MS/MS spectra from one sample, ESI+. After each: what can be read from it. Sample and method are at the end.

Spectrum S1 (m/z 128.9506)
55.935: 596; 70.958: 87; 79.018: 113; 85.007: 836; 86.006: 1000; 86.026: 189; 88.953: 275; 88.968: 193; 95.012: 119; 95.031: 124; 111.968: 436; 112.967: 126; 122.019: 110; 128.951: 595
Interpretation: Reads as inorganic or metal-containing ion. This scan alone may not settle the call. Retention time: 718 s.

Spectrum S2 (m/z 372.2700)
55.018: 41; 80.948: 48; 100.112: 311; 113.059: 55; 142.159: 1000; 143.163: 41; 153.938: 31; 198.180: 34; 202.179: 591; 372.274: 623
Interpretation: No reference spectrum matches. No confident formula. Retention time: 323 s.

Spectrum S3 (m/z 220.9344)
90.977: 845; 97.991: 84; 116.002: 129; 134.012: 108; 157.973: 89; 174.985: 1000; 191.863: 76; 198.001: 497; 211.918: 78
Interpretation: Reads as inorganic or metal-containing ion. Retention time: 252 s.

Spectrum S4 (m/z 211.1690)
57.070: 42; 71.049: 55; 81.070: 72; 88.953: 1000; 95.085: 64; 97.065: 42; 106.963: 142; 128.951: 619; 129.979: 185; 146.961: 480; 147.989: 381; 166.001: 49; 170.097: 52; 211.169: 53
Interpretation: Ion formula probably C13H23O2+. Some main peaks are unassigned, so the spectrum may be mixed. Retention time: 310 s.

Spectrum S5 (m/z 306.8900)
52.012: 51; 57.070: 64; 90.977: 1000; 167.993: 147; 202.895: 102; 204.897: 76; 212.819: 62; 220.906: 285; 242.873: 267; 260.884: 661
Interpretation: Reads as inorganic or metal-containing ion. Retention time: 532 s.

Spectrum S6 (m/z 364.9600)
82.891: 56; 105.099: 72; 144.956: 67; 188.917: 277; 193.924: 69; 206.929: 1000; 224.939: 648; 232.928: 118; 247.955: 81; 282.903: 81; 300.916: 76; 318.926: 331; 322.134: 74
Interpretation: Reads as inorganic or metal-containing ion. Retention time: 323 s.

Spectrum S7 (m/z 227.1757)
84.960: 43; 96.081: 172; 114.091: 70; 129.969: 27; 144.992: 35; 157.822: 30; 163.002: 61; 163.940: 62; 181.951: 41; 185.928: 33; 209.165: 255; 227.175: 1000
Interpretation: Composition C12H23N2O2+; not identified further. This scan alone may not settle the call. Retention time: 90 s.

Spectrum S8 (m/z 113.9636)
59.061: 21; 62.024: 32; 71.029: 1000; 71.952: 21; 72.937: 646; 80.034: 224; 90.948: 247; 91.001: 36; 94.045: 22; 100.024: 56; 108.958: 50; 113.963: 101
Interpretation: Reads as iron adduct ion (FeC2H4NO+). This scan alone may not settle the call. Retention time: 362 s.

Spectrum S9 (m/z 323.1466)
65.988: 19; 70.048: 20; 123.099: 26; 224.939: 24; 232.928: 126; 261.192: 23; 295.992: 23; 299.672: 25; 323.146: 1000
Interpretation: Composition C15H24NaO6+; not identified further. Another ion of the same compound would help confirm this. Retention time: 380 s.

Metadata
Source given for the study: food fermentation metagenome
Acquired on: Q Exactive
Preparation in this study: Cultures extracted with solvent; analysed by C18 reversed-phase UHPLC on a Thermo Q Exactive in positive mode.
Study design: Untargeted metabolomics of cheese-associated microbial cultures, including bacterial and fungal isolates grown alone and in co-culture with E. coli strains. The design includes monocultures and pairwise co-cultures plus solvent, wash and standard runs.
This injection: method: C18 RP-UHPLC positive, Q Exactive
Study: cheese cultures - Jan 2018
Tags: cheese, bacteria, fungi, untargeted
MassIVE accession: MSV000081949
